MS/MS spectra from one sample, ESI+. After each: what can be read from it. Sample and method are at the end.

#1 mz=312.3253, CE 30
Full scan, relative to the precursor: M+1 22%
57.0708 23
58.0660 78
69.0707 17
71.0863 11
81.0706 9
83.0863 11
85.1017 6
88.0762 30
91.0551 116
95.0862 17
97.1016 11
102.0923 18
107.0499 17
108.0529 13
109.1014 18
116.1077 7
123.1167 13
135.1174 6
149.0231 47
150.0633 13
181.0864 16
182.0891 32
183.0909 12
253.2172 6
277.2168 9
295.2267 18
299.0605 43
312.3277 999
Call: Ion formula probably C20H42NO+. The call may need more than this one scan. It comes off at 969 s.

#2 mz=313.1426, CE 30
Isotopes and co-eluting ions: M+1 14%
57.0708 127 C4H9+
58.0660 211
69.0707 115 C5H9+
71.0863 75 C5H11+
81.0707 69 C6H9+
83.0861 108 C6H11+
85.1018 54 C6H13+
88.0762 136
91.0551 999 C7H7+
92.0579 35
95.0863 95 C7H11+
97.1016 65 C7H13+
102.0924 90
109.1012 114 C8H13+
111.1176 55 C8H15+
121.1009 37
123.1166 107 C9H15+
149.0231 376 C8H5O3+
149.1318 35
151.1488 39
182.0889 58
183.0907 44
253.2172 48
277.2168 49
281.0515 40
295.2270 114
299.0605 236
300.0635 30
Call: [M+H]+ of C19H20O4; a weak lead is Benzyl butyl phthalate, CCCCOC(=O)c1ccccc1C(=O)OCc1ccccc1 or something close to it. Class: Benzene and substituted derivatives. It comes off at 969 s.
Ranked candidates for C19H20O4 [M+H]+: Benzyl butyl phthalate, CCCCOC(=O)c1ccccc1C(=O)OCc1ccccc1, p=0.58; something else, p=0.42

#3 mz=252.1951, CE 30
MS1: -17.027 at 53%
57.0709 432 C4H9+
59.0501 95 C3H7O+
67.0551 259 C5H7+
69.0707 372 C5H9+
71.0862 119 C5H11+
81.0707 626 C6H9+
83.0861 357 C6H11+
85.1017 103 C6H13+
93.0707 85 C7H9+
95.0862 999 C7H11+
97.1016 252 C7H13+
98.9842 505
109.1014 679 C8H13+
111.1176 144 C8H15+
121.1022 163 C9H13+
123.1175 359 C9H15+
125.1323 86 C9H17+
133.1010 214 C10H13+
135.1174 149 C10H15+
137.1328 263 C10H17+
151.1488 94 C11H19+
163.1107 102
193.1975 90
207.2115 202
210.2233 364
217.1940 225
220.0513 94
235.2067 130
Call: C15H26NO2+; most likely C15H22O2 as [M+NH4]+. No structure assigned. It comes off at 970 s.

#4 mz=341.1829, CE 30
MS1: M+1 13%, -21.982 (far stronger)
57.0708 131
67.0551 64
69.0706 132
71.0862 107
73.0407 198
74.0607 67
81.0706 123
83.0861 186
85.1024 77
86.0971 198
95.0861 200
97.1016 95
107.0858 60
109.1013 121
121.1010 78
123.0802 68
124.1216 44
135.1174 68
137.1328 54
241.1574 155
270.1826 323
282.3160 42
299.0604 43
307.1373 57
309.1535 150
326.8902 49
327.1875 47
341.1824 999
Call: Fragments with one fitting formula: 137.1328 C10H17+, 135.1174 C10H15+, 109.1013 C8H13+, 107.0858 C8H11+, 97.1016 C7H13+, 95.0861 C7H11+, 86.0971 C5H12N+, 83.0861 C6H11+, 81.0706 C6H9+, 74.0607 C3H8NO+, 71.0862 C5H11+, 69.0706 C5H9+. Often a marker: 86.0971 (leucine or isoleucine immonium); isomers are possible. It comes off at 971 s.

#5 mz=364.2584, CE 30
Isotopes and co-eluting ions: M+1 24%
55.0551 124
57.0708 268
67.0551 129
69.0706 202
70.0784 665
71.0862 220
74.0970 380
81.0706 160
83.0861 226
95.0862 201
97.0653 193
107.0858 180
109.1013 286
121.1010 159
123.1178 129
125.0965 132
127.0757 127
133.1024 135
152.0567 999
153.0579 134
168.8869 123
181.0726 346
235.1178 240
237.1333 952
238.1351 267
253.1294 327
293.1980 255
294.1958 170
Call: Fragments with one fitting formula: 127.0757 C7H11O2+, 125.0965 C8H13O+, 109.1013 C8H13+, 107.0858 C8H11+, 97.0653 C6H9O+, 95.0862 C7H11+, 83.0861 C6H11+, 81.0706 C6H9+, 74.0970 C4H12N+, 71.0862 C5H11+, 69.0706 C5H9+. It comes off at 971 s.

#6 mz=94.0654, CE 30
53.0394 47 C4H5+
66.0474 23
67.0551 72 C5H7+
91.0551 31
94.0656 999 C6H8N+ (precursor)
Call: Ion formula probably C6H8N+. It comes off at 972 s.

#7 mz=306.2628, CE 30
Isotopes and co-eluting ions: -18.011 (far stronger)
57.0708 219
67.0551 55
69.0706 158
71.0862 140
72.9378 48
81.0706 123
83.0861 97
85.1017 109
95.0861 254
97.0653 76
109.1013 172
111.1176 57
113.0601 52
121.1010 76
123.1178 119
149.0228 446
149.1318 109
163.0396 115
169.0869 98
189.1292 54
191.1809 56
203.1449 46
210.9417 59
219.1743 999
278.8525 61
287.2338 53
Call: Ion formula C16H36NO4+; adduct and structure open. This ion alone may not settle the call. It comes off at 972 s.

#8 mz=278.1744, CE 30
57.0709 500 C4H9+
73.0401 23
109.1013 28
115.0751 24
123.0440 44 C7H7O2+
135.1174 21
149.0231 316 C8H5O3+
163.1124 64 C11H15O+
165.0544 35
166.0503 252 C8H8NO3+
179.1060 235
208.8822 31
219.1746 703 C15H23O+
221.1171 28
222.1121 999
223.1172 51
226.8942 41
235.1689 123
236.8783 30
278.1727 228
Call: Ion formula probably C16H24NO3+. It comes off at 973 s.

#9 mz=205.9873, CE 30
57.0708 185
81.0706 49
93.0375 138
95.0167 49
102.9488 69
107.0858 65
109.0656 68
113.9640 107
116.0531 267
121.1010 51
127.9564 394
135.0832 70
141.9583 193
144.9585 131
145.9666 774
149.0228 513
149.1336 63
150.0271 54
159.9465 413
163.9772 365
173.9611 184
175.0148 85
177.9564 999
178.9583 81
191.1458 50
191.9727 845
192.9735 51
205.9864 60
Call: Likely inorganic or metal-containing ion. It comes off at 974 s.

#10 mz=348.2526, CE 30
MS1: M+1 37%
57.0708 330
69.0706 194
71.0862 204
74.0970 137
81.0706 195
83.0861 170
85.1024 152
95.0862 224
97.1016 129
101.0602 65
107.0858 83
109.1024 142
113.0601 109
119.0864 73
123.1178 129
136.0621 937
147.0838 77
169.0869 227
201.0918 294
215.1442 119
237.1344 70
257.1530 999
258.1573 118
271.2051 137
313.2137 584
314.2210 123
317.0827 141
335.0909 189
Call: Ion formula probably C21H34NO3+. It comes off at 975 s.

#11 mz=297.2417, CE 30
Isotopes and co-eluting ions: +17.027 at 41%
57.0708 613 C4H9+
67.0551 358 C5H7+
69.0706 411 C5H9+
69.9191 330
71.0861 348 C5H11+
73.0407 170
81.0706 610 C6H9+
83.0861 501 C6H11+
85.1017 231 C6H13+
93.0707 223 C7H9+
95.0862 880 C7H11+
97.1016 435 C7H13+
107.0491 337 C7H7O+
109.1012 586 C8H13+
111.1175 161 C8H15+
121.1022 359 C9H13+
123.1178 236 C9H15+
133.1010 182 C10H13+
135.1172 372 C10H15+
149.0591 527
163.1483 162 C12H19+
167.0697 277
169.1599 180 C11H21O+
261.2213 193 C18H29O+
279.2327 529 C18H31O2+
281.0512 999
282.0553 178
283.0323 649
Call: Ion formula C18H33O3+; adduct and structure open. It comes off at 977 s.

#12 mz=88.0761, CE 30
55.0551 337
56.0506 52 C3H6N+
60.0818 85 C3H10N+
69.0706 54
70.0662 999 C4H8N+
71.9912 22
72.9987 125
Call: C4H10NO+; most likely C4H9NO as [M+H]+. No structure assigned. It comes off at 977 s.
Ranked candidates for C4H9NO [M+H]+: Isobutyramide, CC(C)C(N)=O, p=0.23; 1-hydroxy-2,2-dimethylaziridine, CC1(C)CN1O, p=0.10; butanal oxime, CCCC=NO, p=0.09; 1-imino-2-methylpropan-2-ol, CC(C)(O)C=N, p=0.08; 2-(1-Aziridinyl)ethanol, OCCN1CC1, p=0.04; something else, p=0.46

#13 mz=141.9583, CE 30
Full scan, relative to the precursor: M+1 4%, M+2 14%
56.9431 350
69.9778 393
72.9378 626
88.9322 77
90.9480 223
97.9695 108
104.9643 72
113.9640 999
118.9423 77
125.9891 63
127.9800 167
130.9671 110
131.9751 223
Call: Likely inorganic or metal-containing ion. It comes off at 977 s.

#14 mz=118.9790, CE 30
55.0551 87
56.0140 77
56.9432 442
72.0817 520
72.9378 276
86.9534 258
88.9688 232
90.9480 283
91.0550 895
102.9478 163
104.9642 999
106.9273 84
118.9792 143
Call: Likely inorganic or metal-containing ion. It comes off at 977 s.

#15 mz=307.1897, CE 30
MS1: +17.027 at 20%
55.0551 28
57.0709 179 C4H9+
59.0562 25
67.0551 48 C5H7+
69.0706 71 C5H9+
71.0863 170 C5H11+
76.0224 35
81.0706 81 C6H9+
83.0861 56 C6H11+
85.1017 119 C6H13+
89.0604 29
93.0707 51 C7H9+
95.0862 77 C7H11+
97.0653 34
107.0858 36
109.1024 96 C8H13+
111.1176 39
123.1178 42 C9H15+
134.0969 33
135.1174 47 C10H15+
149.0230 779 C8H5O3+
149.1336 36
163.0396 97 C9H7O3+
219.1746 999 C15H23O+
220.1783 69
229.2101 35
231.0111 27
289.2248 38
Call: C18H27O4+; most likely C18H26O4 as [M+H]+. No structure assigned. Class: Benzene and substituted derivatives. It comes off at 978 s.

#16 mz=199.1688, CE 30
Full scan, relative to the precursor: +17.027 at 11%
55.0550 87 C4H7+
57.0710 35
69.0706 980 C5H9+
70.0739 22
71.0499 88 C4H7O+
72.0451 27
73.0406 131
74.0970 325
81.0706 37
83.0861 93 C6H11+
95.0862 24
97.1016 27
100.0758 108
104.9486 34
106.9639 146
111.1175 999 C8H15+
112.1206 43
121.1022 23
134.9595 70
152.9695 119
163.1483 22
Call: C12H23O2+; most likely C12H22O2 as [M+H]+. No structure assigned. It comes off at 979 s.

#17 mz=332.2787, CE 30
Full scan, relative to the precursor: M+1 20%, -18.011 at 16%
57.0709 114 C4H9+
58.0659 142 C3H8N+
67.0551 36
69.0706 44 C5H9+
71.0863 97 C5H11+
81.0706 65 C6H9+
85.1017 48 C6H13+
91.0551 274 C7H7+
95.0863 117 C7H11+
97.1016 39
98.9845 90
109.1013 45 C8H13+
119.0864 999 C9H11+
120.0886 42
121.1009 33
123.1178 37
140.1439 40 C9H18N+
149.0590 160
169.0848 46
197.0674 63
212.2377 221 C14H30N+
214.2550 38
223.0633 326
224.0651 37
225.0417 51
237.1344 55
240.2683 281
299.0597 98
Call: Ion formula probably C18H38NO4+. This ion alone may not settle the call. It comes off at 980 s.

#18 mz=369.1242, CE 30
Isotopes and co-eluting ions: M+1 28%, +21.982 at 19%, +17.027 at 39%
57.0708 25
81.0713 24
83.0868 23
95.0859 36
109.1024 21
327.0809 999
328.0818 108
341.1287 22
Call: [M+H]+ of C21H21O4P; best candidate, uncertain: 2-Isopropylphenyl diphenyl phosphate, CC(C)c1ccccc1OP(=O)(Oc1ccccc1)Oc1ccccc1. It comes off at 980 s.

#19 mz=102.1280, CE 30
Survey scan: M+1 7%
57.0708 11 C4H9+
58.0659 58 C3H8N+
72.0816 25 C4H10N+
74.0970 159 C4H12N+
102.1285 999 C6H16N+ (precursor)
Call: Likely Triethylamine, CCN(CC)CC (C6H15N, [M+H]+). Class: Organonitrogen compounds. It comes off at 981 s.
Ranked candidates for C6H15N [M+H]+: Triethylamine, CCN(CC)CC, p=0.78; something else, p=0.22

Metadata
Species: Homo sapiens
MS platform: Agilent 6545 QTOF
Genotype: KDM2B knockdown (shKDM2B)
Material: breast cancer cells
Extract: 80% methanol
Strain: MDA-MB-231
This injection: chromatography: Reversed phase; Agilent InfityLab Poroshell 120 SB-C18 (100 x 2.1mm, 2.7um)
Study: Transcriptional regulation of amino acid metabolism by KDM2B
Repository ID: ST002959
